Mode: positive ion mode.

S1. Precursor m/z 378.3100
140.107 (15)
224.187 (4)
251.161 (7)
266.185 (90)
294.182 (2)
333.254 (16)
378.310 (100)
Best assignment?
Neutral losses: C2H7N to 333.254. Candidate ion formulas, none certain: C22H40N3O2+ 0.51. The first would be C22H39N3O2 as [M+H]+. If C22H40N3O2+: fragments: 333.254 C20H33N2O2+, 266.185 C14H24N3O2+, 140.107 C8H14NO+. tR 11.7 min.

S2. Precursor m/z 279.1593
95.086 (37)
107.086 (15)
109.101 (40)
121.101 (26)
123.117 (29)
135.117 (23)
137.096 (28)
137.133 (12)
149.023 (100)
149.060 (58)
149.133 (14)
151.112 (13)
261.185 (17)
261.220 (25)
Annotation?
C16H23O4+; most likely C16H22O4 as [M+H]+. No structure assigned. Class: Benzene and substituted derivatives. tR 13.4 min.
Possible structures for C16H22O4 [M+H]+ (probability): Dibutyl phthalate, CCCCOC(=O)c1ccccc1C(=O)OCCCC, p=17%; Diisobutyl phthalate, CC(C)COC(=O)c1ccccc1C(=O)OCC(C)C, p=9%; Octyl hydrogen phthalate, CCCCCCCCOC(=O)c1ccccc1C(=O)O, p=5%; something else, p=69%
Fragment ions: 151.112 C10H15O+; 149.133 C11H17+; 149.060 C9H9O2+; 149.023 C8H5O3+; 137.133 C10H17+; 137.096 C9H13O+; 135.117 C10H15+; 123.117 C9H15+; 121.101 C9H13+; 109.101 C8H13+; 107.086 C8H11+; 95.086 C7H11+

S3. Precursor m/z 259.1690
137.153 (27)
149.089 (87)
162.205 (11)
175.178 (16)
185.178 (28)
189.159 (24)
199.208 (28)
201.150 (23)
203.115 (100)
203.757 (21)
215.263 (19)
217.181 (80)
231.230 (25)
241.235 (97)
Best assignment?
Best ion formula, uncertain: C17H23O2+. Another ion of the same compound would help confirm this. Some main peaks are unassigned, so the spectrum may be mixed. tR 12.1 min.

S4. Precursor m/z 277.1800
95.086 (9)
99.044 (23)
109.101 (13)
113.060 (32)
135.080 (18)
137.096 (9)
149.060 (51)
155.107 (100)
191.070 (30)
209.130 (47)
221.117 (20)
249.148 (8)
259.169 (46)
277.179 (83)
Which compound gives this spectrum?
C17H25O3+; most likely C17H24O3 as [M+H]+. No structure assigned. tR 12.9 min.
Fragment ions: 277.179 C17H25O3+ (precursor); 259.169 C17H23O2+ (loss of H2O); 249.148 C15H21O3+ (loss of C2H4); 221.117 C13H17O3+ (loss of C4H8); 191.070 C11H11O3+ (loss of C6H14); 155.107 C9H15O2+; 149.060 C9H9O2+; 137.096 C9H13O+; 135.080 C9H11O+; 113.060 C6H9O2+; 109.101 C8H13+; 99.044 C5H7O2+; 95.086 C7H11+

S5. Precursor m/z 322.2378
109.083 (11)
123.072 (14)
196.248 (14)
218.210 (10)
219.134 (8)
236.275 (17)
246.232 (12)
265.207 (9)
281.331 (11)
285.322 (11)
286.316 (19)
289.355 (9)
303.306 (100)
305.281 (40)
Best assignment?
Best ion formula, uncertain: C19H32NO3+. tR 12.5 min.

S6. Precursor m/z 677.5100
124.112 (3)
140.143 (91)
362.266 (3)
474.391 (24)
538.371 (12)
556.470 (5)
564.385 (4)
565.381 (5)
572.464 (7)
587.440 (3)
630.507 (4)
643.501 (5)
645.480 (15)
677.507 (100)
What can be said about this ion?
Best ion formula, uncertain: C37H74O8P+. A better scan would help confirm this. tR 12.2 min.

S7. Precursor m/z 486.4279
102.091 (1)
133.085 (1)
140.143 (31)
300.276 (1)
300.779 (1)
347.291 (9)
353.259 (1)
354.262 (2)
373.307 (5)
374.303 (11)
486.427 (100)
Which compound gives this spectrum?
Best ion formula, uncertain: C28H52N7+. tR 13.3 min.
Possible structures for C28H51N7 [M+H]+ (probability): CCCCCCCCN(c1nc(N2CCCC2)nc(N2CCCC2)n1)C1CC(C)(C)NC(C)(C)C1, p=22%; something else, p=78%
Fragment ions: 486.427 C28H52N7+ (precursor); 374.303 C20H36N7+; 373.307 C21H37N6+; 347.291 C19H35N6+; 140.143 C9H18N+

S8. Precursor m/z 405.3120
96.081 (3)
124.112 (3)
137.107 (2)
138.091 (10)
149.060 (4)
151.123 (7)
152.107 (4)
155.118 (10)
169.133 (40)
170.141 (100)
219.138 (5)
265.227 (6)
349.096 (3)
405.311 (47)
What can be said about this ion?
By mass alone: 151.123 C9H15N2+. Candidate ion formulas, none certain: C24H41N2O3+ 0.18. tR 12.7 min.

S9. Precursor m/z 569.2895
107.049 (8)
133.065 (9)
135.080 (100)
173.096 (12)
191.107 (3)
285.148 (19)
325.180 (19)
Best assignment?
[M+H]+ of C36H40O6; a weak lead is CC(C)(c1ccc(O)cc1)c1ccc(OCC(O)COc2ccc(C(C)(C)c3ccc(OCC4CO4)cc3)cc2)cc1 or something close to it. tR 13.2 min.
Possible structures for C36H40O6 [M+H]+ (probability): CC1(C)c2ccc(cc2)OCC(O)COc2ccc(cc2)C(C)(C)c2ccc(cc2)OCC(O)COc2ccc1cc2, p=30%; CC(C)(c1ccc(O)cc1)c1ccc(OCC(O)COc2ccc(C(C)(C)c3ccc(OCC4CO4)cc3)cc2)cc1, p=25%; something else, p=45%
Fragment ions: 325.180 C21H25O3+; 285.148 C18H21O3+; 173.096 C12H13O+; 135.080 C9H11O+; 133.065 C9H9O+; 107.049 C7H7O+

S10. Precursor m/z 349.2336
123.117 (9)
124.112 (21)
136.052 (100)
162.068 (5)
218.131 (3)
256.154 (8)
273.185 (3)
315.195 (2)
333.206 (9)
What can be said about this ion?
By mass alone: 124.112 C8H14N+, 123.117 C9H15+. tR 12.6 min.

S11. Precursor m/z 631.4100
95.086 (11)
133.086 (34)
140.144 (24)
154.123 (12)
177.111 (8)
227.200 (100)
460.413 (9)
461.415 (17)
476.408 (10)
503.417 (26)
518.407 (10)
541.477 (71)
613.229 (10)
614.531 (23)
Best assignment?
By mass alone: 140.144 C9H18N+, 95.086 C7H11+. tR 12.3 min.

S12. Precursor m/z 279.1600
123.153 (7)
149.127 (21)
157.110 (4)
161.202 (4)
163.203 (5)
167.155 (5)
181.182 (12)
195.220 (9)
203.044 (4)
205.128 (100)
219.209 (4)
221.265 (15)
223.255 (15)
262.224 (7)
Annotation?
Ion formula C16H23O4+; adduct and structure open. A better scan would help confirm this. Some main peaks are unassigned, so the spectrum may be mixed. tR 12.3 min.

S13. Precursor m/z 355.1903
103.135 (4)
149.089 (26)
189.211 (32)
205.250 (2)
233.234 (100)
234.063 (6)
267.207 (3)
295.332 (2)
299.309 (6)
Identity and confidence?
Ion formula C22H27O4+; adduct and structure open. A better scan would help confirm this. Some main peaks are unassigned, so the spectrum may be mixed. tR 12.8 min.

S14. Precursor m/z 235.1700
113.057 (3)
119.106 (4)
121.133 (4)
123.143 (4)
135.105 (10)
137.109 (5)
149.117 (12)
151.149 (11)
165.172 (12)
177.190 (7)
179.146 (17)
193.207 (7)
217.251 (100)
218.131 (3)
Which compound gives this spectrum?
Best ion formula, uncertain: C15H23O2+. A better scan would help confirm this. Some main peaks are unassigned, so the spectrum may be mixed. tR 12.9 min.

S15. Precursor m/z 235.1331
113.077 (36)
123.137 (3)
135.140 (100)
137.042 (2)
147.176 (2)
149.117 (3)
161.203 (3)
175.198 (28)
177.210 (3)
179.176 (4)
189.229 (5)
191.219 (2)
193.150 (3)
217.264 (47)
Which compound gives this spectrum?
Ion formula C14H19O3+; adduct and structure open. A better scan would help confirm this. Some main peaks are unassigned, so the spectrum may be mixed. tR 11.7 min.

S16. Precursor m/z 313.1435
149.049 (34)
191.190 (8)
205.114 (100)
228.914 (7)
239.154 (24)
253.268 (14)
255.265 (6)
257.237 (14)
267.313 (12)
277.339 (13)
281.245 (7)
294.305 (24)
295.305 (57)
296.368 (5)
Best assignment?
Ion formula C19H21O4+; adduct and structure open. A better scan would help confirm this. Some main peaks are unassigned, so the spectrum may be mixed. tR 13.4 min.

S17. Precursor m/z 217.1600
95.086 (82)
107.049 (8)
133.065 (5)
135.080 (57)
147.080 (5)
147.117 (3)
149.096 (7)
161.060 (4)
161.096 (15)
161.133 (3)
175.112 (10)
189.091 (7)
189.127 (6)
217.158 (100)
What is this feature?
C15H21O+; most likely C15H20O as [M+H]+. No structure assigned. tR 12.2 min.
Fragment ions: 217.158 C15H21O+ (precursor); 189.127 C13H17O+ (loss of C2H4); 175.112 C12H15O+ (loss of C3H6); 161.096 C11H13O+ (loss of C4H8); 149.096 C10H13O+ (loss of C5H8); 147.080 C10H11O+ (loss of C5H10); 135.080 C9H11O+ (loss of C6H10); 133.065 C9H9O+ (loss of C6H12); 107.049 C7H7O+; 95.086 C7H11+

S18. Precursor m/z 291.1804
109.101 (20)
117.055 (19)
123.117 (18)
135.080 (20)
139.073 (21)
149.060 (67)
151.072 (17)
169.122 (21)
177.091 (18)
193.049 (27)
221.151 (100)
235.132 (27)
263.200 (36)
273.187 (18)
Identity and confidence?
Best ion formula, uncertain: C15H23N4O2+. This spectrum alone may not be enough to confirm it. tR 12.0 min.

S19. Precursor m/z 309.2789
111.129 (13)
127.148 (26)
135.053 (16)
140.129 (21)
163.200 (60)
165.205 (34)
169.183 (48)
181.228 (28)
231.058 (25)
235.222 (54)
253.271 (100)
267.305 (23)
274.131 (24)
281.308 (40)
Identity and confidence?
Ion formula C20H37O2+; adduct and structure open. A better scan would help confirm this. Some main peaks are unassigned, so the spectrum may be mixed. tR 13.4 min.

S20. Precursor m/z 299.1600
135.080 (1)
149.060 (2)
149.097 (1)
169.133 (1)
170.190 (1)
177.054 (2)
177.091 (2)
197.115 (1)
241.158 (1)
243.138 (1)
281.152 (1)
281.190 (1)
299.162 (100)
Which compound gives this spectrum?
C17H24NaO3+; most likely C17H24O3 as [M+Na]+. No structure assigned. Another ion of the same compound would help confirm this. tR 12.2 min.
Fragment ions: 299.162 C17H24NaO3+ (precursor); 281.152 C17H22NaO2+ (loss of H2O); 243.138 C16H19O2+ (loss of CH5NaO); 241.158 C17H21O+ (loss of H3NaO2); 197.115 C9H18NaO3+; 177.091 C11H13O2+; 177.054 C10H9O3+; 149.097 C10H13O+; 149.060 C9H9O2+; 135.080 C9H11O+

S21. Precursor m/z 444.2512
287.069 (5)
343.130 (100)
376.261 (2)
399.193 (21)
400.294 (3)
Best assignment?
Neutral losses: C2H7N to 399.193. Candidate ion formulas, none certain: C22H39NO6P+ 0.40; C29H34NO3+ 0.36; C21H38N3O5S+ 0.14. tR 13.0 min.

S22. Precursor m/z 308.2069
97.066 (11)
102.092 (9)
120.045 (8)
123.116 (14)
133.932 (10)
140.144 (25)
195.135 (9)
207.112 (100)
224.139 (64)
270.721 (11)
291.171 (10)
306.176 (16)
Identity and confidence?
By mass alone: 140.144 C9H18N+, 102.092 C5H12NO+, 97.066 C6H9O+. tR 12.3 min.

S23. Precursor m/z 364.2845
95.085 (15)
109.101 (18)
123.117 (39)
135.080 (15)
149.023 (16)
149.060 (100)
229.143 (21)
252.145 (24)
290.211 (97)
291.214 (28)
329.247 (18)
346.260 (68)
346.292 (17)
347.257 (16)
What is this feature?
Ion formula C22H38NO3+; adduct and structure open. A better scan would help confirm this. tR 12.1 min.
Fragment ions: 347.257 C22H35O3+ (loss of NH3); 329.247 C22H33O2+ (loss of H2O + NH3); 290.211 C18H28NO2+ (loss of C4H10O); 149.060 C9H9O2+; 149.023 C8H5O3+; 135.080 C9H11O+; 123.117 C9H15+; 109.101 C8H13+; 95.085 C7H11+

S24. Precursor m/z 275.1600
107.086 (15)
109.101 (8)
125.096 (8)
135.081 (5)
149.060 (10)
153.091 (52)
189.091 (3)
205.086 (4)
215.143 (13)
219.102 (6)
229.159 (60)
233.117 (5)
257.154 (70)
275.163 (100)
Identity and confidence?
By mass alone: 109.101 C8H13+, 107.086 C8H11+. tR 11.8 min.

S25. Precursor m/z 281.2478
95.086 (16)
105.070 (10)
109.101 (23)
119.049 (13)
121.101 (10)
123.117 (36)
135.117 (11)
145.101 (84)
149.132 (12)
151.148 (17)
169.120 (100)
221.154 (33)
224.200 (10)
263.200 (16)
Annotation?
By mass alone: 151.148 C11H19+, 149.132 C11H17+, 135.117 C10H15+, 123.117 C9H15+, 121.101 C9H13+, 109.101 C8H13+, 95.086 C7H11+. tR 12.7 min.

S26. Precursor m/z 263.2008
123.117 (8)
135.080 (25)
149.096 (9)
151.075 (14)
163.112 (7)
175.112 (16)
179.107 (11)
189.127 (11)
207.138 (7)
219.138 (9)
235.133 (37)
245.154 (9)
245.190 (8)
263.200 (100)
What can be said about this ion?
Best ion formula, uncertain: C17H27O2+. tR 11.7 min.
Fragment ions: 263.200 C17H27O2+ (precursor); 245.190 C17H25O+ (loss of H2O); 219.138 C14H19O2+ (loss of C3H8); 207.138 C13H19O2+ (loss of C4H8); 189.127 C13H17O+ (loss of C4H10O); 179.107 C11H15O2+ (loss of C6H12); 175.112 C12H15O+ (loss of C5H12O); 163.112 C11H15O+; 151.075 C9H11O2+; 149.096 C10H13O+; 135.080 C9H11O+; 123.117 C9H15+

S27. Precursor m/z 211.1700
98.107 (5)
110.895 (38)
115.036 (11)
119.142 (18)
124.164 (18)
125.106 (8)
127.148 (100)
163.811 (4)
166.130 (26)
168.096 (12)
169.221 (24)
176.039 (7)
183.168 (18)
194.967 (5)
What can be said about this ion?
Ion formula C13H23O2+; adduct and structure open. A better scan would help confirm this. Some main peaks are unassigned, so the spectrum may be mixed. tR 12.5 min.

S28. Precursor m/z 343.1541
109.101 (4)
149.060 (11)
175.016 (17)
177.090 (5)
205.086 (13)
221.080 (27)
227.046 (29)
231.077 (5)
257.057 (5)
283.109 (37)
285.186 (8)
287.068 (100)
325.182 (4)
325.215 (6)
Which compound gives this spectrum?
Reads as metal adduct ion. tR 12.7 min.

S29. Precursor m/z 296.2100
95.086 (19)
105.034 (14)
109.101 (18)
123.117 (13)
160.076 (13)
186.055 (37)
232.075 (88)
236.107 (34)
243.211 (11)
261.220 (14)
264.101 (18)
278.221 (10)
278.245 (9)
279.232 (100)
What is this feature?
By mass alone: 123.117 C9H15+, 109.101 C8H13+, 95.086 C7H11+. tR 12.7 min.

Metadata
Organism: Homo sapiens
Acquired on: LTQ Orbitrap Velos
Study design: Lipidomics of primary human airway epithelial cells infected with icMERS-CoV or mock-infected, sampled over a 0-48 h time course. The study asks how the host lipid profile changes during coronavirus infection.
Time: 48 h
Material: primary human airway epithelial cells
Treatment: icMERS-CoV infection
Method: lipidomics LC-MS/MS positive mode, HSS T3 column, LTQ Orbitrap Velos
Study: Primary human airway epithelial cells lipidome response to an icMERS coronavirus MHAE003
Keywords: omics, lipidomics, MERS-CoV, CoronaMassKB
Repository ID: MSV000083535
